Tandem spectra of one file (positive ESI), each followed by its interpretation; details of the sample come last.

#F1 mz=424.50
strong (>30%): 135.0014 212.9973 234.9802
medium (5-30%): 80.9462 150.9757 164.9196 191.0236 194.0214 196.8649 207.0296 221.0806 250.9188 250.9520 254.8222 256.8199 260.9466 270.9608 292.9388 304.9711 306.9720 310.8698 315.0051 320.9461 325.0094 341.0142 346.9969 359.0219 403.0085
Reads as siloxane background ion. A better scan would help confirm this. Confidence 0.93. Observed at 2.0 min.

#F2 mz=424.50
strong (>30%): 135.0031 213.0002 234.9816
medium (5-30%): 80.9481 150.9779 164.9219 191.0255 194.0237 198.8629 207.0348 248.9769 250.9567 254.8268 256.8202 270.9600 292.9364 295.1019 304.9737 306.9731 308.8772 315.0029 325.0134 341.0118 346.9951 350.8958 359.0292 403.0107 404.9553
Reads as siloxane background ion. A better scan would help confirm this. Confidence 0.93. Observed at 2.0 min.

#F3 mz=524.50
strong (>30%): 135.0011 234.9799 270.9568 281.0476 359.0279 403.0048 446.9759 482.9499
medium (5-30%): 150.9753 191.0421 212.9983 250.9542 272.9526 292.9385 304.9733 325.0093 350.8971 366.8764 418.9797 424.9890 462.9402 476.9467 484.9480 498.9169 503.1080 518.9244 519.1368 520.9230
Reads as siloxane background ion. A better scan would help confirm this. Confidence 0.93. Observed at 2.0 min.

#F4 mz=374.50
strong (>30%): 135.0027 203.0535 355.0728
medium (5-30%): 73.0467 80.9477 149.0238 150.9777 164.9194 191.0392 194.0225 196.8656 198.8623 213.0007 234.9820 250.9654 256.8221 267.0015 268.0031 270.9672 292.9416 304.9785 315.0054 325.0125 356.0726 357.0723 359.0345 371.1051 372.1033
Reads as siloxane background ion. A better scan would help confirm this. Confidence 0.93. Observed at 2.0 min.

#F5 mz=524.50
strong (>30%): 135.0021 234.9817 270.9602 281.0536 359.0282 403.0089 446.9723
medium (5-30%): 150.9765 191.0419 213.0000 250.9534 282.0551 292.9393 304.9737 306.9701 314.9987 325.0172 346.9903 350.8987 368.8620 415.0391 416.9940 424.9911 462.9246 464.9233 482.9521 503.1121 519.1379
Reads as siloxane background ion. A better scan would help confirm this. Confidence 0.93. Observed at 2.0 min.

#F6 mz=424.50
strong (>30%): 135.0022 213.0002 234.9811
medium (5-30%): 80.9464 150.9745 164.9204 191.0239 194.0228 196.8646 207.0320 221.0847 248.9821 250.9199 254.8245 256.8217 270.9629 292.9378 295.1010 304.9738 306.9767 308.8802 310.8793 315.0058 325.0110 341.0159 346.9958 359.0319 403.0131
Reads as siloxane background ion. A better scan would help confirm this. Confidence 0.93. Observed at 2.1 min.

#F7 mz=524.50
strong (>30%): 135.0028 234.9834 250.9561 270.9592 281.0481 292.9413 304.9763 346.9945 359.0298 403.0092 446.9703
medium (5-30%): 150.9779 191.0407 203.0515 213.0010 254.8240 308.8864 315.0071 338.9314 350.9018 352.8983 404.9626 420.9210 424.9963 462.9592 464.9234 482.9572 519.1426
Reads as siloxane background ion. A better scan would help confirm this. Confidence 0.93. Observed at 2.1 min.

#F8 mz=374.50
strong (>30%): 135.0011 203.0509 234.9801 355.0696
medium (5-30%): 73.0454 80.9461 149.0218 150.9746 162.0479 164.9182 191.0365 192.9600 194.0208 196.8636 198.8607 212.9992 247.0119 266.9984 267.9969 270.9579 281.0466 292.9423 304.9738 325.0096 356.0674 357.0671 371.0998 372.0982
Reads as siloxane background ion. A better scan would help confirm this. Confidence 0.93. Observed at 2.0 min.

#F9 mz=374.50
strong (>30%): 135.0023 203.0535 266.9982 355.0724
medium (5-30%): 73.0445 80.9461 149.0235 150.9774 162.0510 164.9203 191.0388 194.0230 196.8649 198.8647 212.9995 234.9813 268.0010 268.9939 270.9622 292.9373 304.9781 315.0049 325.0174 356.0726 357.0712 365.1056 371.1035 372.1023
Reads as siloxane background ion. A better scan would help confirm this. Confidence 0.93. Observed at 2.1 min.

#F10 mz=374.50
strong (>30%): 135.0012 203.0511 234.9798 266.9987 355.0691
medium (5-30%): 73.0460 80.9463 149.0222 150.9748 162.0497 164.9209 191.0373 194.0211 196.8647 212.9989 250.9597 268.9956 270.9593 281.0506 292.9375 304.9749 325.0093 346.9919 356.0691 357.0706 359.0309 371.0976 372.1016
Reads as siloxane background ion. A better scan would help confirm this. Confidence 0.93. Observed at 2.0 min.

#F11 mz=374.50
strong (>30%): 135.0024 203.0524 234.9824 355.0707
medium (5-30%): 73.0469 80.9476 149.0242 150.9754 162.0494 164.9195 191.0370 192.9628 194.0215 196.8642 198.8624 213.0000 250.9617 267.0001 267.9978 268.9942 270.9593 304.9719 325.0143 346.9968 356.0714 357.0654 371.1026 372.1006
Reads as siloxane background ion. A better scan would help confirm this. Confidence 0.93. Observed at 2.0 min.

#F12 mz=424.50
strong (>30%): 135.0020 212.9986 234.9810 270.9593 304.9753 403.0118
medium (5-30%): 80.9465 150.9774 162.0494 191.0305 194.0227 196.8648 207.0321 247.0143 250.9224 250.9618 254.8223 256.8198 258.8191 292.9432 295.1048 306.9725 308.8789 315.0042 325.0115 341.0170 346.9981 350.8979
Reads as siloxane background ion. A better scan would help confirm this. Confidence 0.93. Observed at 2.0 min.

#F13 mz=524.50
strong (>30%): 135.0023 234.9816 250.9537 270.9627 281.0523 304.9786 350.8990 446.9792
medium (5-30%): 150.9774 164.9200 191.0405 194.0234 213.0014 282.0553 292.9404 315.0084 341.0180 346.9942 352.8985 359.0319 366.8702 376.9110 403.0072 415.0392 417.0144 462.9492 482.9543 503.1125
Reads as siloxane background ion. A better scan would help confirm this. Confidence 0.93. Observed at 2.0 min.

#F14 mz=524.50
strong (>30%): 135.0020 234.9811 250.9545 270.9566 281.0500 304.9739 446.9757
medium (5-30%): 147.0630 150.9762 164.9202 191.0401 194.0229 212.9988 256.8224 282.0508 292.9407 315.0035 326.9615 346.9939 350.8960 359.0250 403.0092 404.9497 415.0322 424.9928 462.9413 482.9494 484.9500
Reads as siloxane background ion. A better scan would help confirm this. Confidence 0.93. Observed at 2.0 min.

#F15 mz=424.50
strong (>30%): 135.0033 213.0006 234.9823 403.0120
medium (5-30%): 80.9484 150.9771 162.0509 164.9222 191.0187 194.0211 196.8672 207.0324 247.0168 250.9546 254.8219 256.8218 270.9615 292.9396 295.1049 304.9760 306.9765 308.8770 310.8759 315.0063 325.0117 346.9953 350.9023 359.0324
Reads as siloxane background ion. A better scan would help confirm this. Confidence 0.93. Observed at 2.0 min.

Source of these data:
Species: Homo sapiens
Mass spectrometer: TripleTOF 5600+
Method: SWATH positive mode
Clinical group: NASH with hepatocellular carcinoma
Material: serum
Project: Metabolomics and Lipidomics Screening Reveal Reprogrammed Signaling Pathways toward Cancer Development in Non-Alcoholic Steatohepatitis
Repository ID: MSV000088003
